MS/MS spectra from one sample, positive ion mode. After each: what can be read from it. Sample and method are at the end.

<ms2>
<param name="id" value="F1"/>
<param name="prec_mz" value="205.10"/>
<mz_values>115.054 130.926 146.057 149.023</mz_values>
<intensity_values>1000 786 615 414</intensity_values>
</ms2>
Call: Reads as inorganic or metal-containing ion. This scan alone may not settle the call. Confidence 0.78. The spectrum may be mixed. Eluted at 455 s.

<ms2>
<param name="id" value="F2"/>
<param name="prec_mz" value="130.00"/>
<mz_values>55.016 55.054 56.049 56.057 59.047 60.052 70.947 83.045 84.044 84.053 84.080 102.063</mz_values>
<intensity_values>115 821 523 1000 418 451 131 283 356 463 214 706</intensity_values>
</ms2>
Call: Reads as inorganic or metal-containing ion. This scan alone may not settle the call. Confidence 0.78. Eluted at 455 s.

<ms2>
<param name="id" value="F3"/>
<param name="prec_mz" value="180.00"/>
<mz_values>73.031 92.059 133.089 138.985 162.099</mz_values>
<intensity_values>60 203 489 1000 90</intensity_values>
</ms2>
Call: Reads as inorganic or metal-containing ion. This scan alone may not settle the call. Confidence 0.78. Eluted at 455 s.

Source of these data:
Sample origin: Mus musculus
Mass spectrometer: ABI Sciex 5600 TripleTOF
Genotype: Ahr heterozygous (Ahr+/-)
Treatment: none (chow diet)
Material: serum
This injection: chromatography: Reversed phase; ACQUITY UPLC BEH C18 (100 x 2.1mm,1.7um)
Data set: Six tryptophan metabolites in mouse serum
